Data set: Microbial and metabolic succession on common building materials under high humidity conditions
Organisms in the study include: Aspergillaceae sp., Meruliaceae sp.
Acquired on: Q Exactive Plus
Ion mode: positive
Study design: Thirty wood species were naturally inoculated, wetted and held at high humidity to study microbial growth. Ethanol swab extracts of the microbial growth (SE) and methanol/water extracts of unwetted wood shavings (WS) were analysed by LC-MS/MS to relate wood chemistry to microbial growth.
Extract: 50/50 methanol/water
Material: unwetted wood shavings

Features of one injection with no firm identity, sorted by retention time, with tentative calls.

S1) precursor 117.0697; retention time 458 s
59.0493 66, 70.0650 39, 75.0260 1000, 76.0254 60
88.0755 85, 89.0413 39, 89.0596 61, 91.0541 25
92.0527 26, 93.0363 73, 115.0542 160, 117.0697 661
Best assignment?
Composition C9H9+; not identified further. A better scan would help confirm this. Some main peaks are unassigned, so the spectrum may be mixed.

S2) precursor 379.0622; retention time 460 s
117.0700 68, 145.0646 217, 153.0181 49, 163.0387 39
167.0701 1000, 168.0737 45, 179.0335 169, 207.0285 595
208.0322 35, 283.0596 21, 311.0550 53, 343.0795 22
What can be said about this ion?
By mass alone: 167.0701 C9H11O3+, 117.0700 C9H9+. No confident formula. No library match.

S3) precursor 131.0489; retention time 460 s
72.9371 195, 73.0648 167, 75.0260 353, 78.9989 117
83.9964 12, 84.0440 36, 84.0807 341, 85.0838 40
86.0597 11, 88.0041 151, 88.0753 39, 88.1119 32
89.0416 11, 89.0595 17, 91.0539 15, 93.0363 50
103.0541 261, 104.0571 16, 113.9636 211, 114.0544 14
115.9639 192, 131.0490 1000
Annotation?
Neutral losses: CO to 103.0541. By mass alone: 103.0541 C8H7+, 84.0807 C5H10N+. Commonly read as 84.0807 (lysine or pipecolate immonium), though other structures fit. No confident formula. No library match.

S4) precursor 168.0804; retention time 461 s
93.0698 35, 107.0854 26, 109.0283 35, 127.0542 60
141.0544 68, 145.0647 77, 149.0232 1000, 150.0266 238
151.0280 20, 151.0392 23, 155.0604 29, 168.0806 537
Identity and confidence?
By mass alone: 127.0542 C10H7+. No confident formula. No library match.

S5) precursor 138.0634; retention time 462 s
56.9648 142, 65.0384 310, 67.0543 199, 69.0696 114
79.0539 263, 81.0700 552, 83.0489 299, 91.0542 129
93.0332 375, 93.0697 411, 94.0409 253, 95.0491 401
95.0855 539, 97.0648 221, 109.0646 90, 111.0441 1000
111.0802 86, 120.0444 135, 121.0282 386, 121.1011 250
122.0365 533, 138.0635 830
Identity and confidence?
By mass alone: 69.0696 C5H9+. No confident formula. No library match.

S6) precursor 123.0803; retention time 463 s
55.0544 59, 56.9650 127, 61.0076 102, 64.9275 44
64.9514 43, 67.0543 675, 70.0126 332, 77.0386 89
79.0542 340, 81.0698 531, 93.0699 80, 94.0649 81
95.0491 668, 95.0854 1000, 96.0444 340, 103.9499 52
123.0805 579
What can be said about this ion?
C8H11O+; most likely C8H10O as [M+H]+. No structure assigned. Confidence 0.81.
Possible structures for C8H10O [M+H]+ (probability): 4-Ethylphenol, CCc1ccc(O)cc1, p=6% | 2-Phenylethanol, OCCc1ccccc1, p=3% | 2-Ethylphenol, CCc1ccccc1O, p=3% | not listed, p=88%
Fragment ions: 55.0544 C4H7+ | 67.0543 C5H7+ | 77.0386 C6H5+ | 79.0542 C6H7+ | 81.0698 C6H9+ | 93.0699 C7H9+ | 95.0491 C6H7O+ | 95.0854 C7H11+ | 123.0805 C8H11O+ (precursor)

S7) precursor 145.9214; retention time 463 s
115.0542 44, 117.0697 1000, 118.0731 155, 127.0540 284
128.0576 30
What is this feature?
No confident formula. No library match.

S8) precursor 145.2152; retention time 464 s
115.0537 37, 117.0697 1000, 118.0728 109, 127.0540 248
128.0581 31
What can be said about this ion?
No confident formula. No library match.

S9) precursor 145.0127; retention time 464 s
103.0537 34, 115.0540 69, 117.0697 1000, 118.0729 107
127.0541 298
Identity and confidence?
No confident formula. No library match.

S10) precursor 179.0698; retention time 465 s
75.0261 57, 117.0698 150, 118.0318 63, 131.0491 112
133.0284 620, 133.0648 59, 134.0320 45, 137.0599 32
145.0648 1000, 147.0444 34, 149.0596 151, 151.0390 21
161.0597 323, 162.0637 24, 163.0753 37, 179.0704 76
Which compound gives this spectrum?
Composition C10H11O3+; not identified further. Confidence 0.99.
Fragment ions: 117.0698 C9H9+ | 131.0491 C9H7O+ | 133.0284 C8H5O2+ | 133.0648 C9H9O+ | 149.0596 C9H9O2+ | 161.0597 C10H9O2+ | 179.0704 C10H11O3+ (precursor)

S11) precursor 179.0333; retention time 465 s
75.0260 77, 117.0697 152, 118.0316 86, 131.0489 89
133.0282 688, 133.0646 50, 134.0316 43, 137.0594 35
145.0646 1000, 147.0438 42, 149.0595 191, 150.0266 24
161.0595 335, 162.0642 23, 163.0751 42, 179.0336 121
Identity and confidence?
Best ion formula, uncertain: C9H7O4+. Possibly formed in the source. Some main peaks are unassigned, so the spectrum may be mixed.

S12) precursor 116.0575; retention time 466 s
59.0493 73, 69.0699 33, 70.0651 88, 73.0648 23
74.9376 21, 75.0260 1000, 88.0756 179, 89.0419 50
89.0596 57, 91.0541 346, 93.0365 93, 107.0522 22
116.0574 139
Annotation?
By mass alone: 70.0651 C4H8N+, 59.0493 C3H7O+. No confident formula. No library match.

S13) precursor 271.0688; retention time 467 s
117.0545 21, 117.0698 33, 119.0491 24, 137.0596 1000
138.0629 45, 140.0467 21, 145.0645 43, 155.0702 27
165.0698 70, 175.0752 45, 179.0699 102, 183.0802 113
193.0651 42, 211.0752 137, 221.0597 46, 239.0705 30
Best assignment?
By mass alone: 137.0596 C8H9O2+. No confident formula. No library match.

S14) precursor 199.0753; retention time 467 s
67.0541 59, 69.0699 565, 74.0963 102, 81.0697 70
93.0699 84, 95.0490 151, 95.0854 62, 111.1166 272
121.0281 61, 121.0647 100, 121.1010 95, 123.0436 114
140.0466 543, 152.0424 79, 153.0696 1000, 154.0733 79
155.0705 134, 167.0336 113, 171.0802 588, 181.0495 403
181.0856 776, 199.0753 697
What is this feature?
C13H11O2+; most likely C13H10O2 as [M+H]+. No structure assigned.

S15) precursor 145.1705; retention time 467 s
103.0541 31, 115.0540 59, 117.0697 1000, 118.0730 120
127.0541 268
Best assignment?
No confident formula. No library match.
